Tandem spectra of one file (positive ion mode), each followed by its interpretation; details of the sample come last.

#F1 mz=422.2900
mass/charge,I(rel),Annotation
377.2321,100.0,C22H33O5+ loss of C2H7N
123.0440,41.4,C7H7O2+
359.2216,30.3,C22H31O4+ loss of C2H9NO
95.0855,27.3,C7H11+
81.0699,24.9,C6H9+
107.0855,22.1,C8H11+
109.1012,21.0,C8H13+
223.1688,20.4,C14H23O2+ loss of C10H17NO3
309.1848,18.0,C21H25O2+ loss of C3H15NO3
119.0856,18.0,C9H11+
327.1951,17.4,C21H27O3+ loss of C3H13NO2
95.0492,17.1,C6H7O+
267.1738,16.9,
378.2347,15.1,
Annotation: Likely formula C24H36O5 ([M+NH4]+, ion C24H40NO5+). Confidence 0.87. Retention time: 340 s.

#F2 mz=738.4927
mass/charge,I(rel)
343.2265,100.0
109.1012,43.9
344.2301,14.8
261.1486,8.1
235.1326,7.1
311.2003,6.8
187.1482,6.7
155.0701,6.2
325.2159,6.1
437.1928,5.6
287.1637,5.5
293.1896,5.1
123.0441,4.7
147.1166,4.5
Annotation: Small ions: 155.0701 C8H11O3+, 109.1012 C8H13+. Retention time: 343 s.

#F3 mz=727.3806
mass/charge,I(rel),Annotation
727.3808,100.0,C27H52N12NaO10+ (precursor)
337.1592,42.5,
177.0883,26.3,
369.1853,20.0,
207.0989,19.1,
413.2115,18.5,
381.1853,10.3,
695.3540,7.7,C26H48N12NaO9+ loss of CH4O
310.1483,7.3,C11H21N5NaO4+
622.3022,5.6,C23H41N11NaO8+ loss of C4H11NO2
367.1687,3.6,
305.1332,3.5,
338.1635,3.4,
383.2000,3.1,
Annotation: Tentative composition C27H52N12NaO10+. Confidence 0.52. Retention time: 346 s.
Structure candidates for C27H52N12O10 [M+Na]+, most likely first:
- COCN(COC)c1nc(N(COC)COC)nc(N(COC)CN(COC)c2nc(N(COC)COC)nc(N(COC)COC)n2)n1 (0.46)
- not listed (0.54)

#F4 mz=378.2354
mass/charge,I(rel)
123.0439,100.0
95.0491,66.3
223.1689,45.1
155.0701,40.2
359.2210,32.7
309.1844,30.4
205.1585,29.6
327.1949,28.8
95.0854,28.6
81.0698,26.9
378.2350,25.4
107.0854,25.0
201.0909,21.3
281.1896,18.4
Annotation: Tentative composition C22H33O5+. The selected precursor is its M+1 isotope peak. Confidence 0.59. Retention time: 339 s.

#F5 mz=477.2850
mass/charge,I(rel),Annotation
209.1173,100.0,C12H17O3+ (*C(C)(C)c1ccc(OCC(O)CO)cc1)
135.0805,72.7,C9H11O+
173.0961,19.1,C12H13O+
210.1208,7.7,
136.0839,4.0,
393.0050,3.9,
437.1933,3.5,
309.2063,3.4,
71.0856,3.2,
Annotation: [M+H]+ of C27H40O7, probably CCCCOCCOCC(O)COc1ccc(C(C)(C)c2ccc(OCC(O)CO)cc2)cc1. Confidence 0.74. Retention time: 340 s.
Structure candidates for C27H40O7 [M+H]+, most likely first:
- CCCCOCCOCC(O)COc1ccc(C(C)(C)c2ccc(OCC(O)CO)cc2)cc1 (0.74)
- not listed (0.26)

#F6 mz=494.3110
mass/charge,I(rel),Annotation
209.1172,100.0,C12H17O3+ (*C(C)(C)c1ccc(OCC(O)CO)cc1)
135.0804,43.2,C9H11O+
173.0961,13.4,C12H13O+
210.1205,7.5,
309.2057,3.7,
Annotation: [M+NH4]+ of C27H40O7, probably CCCCOCCOCC(O)COc1ccc(C(C)(C)c2ccc(OCC(O)CO)cc2)cc1. Confidence 0.78. Retention time: 339 s.
Structure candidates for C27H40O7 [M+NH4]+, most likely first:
- CCCCOCCOCC(O)COc1ccc(C(C)(C)c2ccc(OCC(O)CO)cc2)cc1 (0.78)
- not listed (0.22)

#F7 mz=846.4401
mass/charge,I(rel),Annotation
119.0855,100.0,C9H11+
135.0804,30.7,C9H11O+
415.2112,23.5,C24H31O6+
281.1383,6.1,C15H21O5+
120.0888,5.5,
416.2144,3.8,
69.0336,3.7,
107.0855,3.4,
129.0546,3.4,
147.0652,3.2,
Annotation: Tentative composition C48H64NO12+. Another ion of the same compound would help confirm this. Confidence 0.61. Retention time: 345 s.

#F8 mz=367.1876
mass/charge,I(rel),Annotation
367.1877,100.0,C21H28NaO4+ (precursor)
227.1406,23.6,C14H20NaO+ loss of C7H8O3
163.0365,19.6,C7H8NaO3+
325.1408,5.5,C18H22NaO4+ loss of C3H6
326.1446,2.2,
228.1442,1.8,
268.1671,1.2,
293.2116,1.2,
164.0399,0.8,
95.0855,0.7,
Annotation: Likely formula C21H28O4 ([M+Na]+, ion C21H28NaO4+). Confidence 0.88. Retention time: 339 s.
Structure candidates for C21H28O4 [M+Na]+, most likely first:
- CC1CC(=O)C2=C(O1)OC1(C)CCC3C(C)(C)C=CC(=O)C3(C)C1C2 (0.16)
- CC1CC2=C(CC3C(C)(CCC4C(C)(C)C=CC(=O)C43C)O2)C(=O)O1 (0.09)
- CC(C=O)=CCCC(C)C1=CCC2(C)OC3=C(CC12)C(=O)CCC3O (0.05)
- not listed (0.70)

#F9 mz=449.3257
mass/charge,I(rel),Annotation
253.1950,100.0,
449.3253,67.6,C27H45O5+ (precursor)
113.0597,58.3,C6H9O2+
85.0648,56.8,C5H9O+
431.3150,55.4,C27H43O4+ loss of H2O
271.2056,36.7,C19H27O+ loss of C8H18O4
413.3044,30.2,C27H41O3+ loss of 2 H2O
395.2939,30.0,C27H39O2+ loss of 3 H2O
283.2419,27.5,C21H31+ loss of C6H14O5
393.0691,16.0,
143.1066,13.8,C8H15O2+
254.1985,13.0,
377.2832,12.2,C27H37O+ loss of H8O4
67.0543,11.2,C5H7+
Annotation: Tentative composition C27H45O5+. Confidence 0.59. Retention time: 341 s.

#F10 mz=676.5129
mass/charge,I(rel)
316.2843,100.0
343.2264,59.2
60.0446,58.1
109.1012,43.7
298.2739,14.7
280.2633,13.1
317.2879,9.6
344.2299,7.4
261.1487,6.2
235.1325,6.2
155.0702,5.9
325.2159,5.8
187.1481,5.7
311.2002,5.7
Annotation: Small ions: 155.0702 C8H11O3+, 109.1012 C8H13+, 60.0446 C2H6NO+. Ranked ion formulas (unconfirmed): C40H70NO7+ (92% of fragment height). Retention time: 342 s.

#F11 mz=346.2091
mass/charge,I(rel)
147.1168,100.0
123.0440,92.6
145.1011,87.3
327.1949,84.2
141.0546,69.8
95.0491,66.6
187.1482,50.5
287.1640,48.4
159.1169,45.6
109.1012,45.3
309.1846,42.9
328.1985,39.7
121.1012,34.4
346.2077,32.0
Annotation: Tentative composition C21H29O4+. The selected precursor is its M+1 isotope peak. Confidence 0.87. Retention time: 339 s.

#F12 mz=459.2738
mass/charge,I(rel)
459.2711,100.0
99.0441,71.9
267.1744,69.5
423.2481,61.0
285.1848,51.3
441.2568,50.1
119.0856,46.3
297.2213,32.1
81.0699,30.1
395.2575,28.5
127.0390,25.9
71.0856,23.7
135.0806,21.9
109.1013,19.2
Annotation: Mass differences fit CH2O2 + H2O to 395.2575, C6H10O5 to 297.2213. Small ions: 135.0806 C9H11O+, 127.0390 C6H7O3+, 119.0856 C9H11+, 109.1013 C8H13+, 99.0441 C5H7O2+, 81.0699 C6H9+, 71.0856 C5H11+. Retention time: 340 s.

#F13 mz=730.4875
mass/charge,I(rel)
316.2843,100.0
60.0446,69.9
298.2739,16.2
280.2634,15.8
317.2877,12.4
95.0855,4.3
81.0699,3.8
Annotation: Ranked ion formulas (unconfirmed): C42H68NO9+ (88% of fragment height). The first would be C42H67NO9 as [M+H]+. Under C42H68NO9+: assigned ions: 316.2843 C18H38NO3+, 298.2739 C18H36NO2+, 280.2634 C18H34NO+, 95.0855 C7H11+, 60.0446 C2H6NO+. Retention time: 344 s.

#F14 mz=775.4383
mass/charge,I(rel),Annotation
399.2138,100.0,C22H32NaO5+
245.1511,20.6,C14H22NaO2+
400.2171,16.1,
177.0522,14.6,C8H10NaO3+
433.1902,6.9,
279.1271,6.7,
415.1790,5.0,
398.2016,3.3,
Annotation: Likely formula C22H32O5 ([2M+Na]+, ion C44H64NaO10+). Another ion of the same compound would help confirm this. Confidence 0.83. Retention time: 341 s.

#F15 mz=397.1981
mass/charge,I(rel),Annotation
397.1982,100.0,C22H30NaO5+ (precursor)
177.0522,34.7,C8H10NaO3+
243.1355,28.3,C14H20NaO2+ loss of C8H10O3
188.0553,3.6,
244.1385,2.7,
173.1325,2.6,C13H17+
370.2375,2.6,
210.1125,2.2,
170.0447,2.0,
192.1019,2.0,
152.0340,1.9,
178.0558,1.8,
119.0856,1.6,C9H11+
199.1484,1.4,C15H19+ loss of C7H11NaO5
Annotation: Likely formula C22H30O5 ([M+Na]+, ion C22H30NaO5+). Confidence 0.88. Retention time: 338 s.

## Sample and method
Source: Alternaria
Instrument: Q Exactive
This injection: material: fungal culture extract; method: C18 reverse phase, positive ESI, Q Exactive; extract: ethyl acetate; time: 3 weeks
Project: Chemical and Genetic Fungal Diversity
Keywords: LCMS, ALTERNARIA
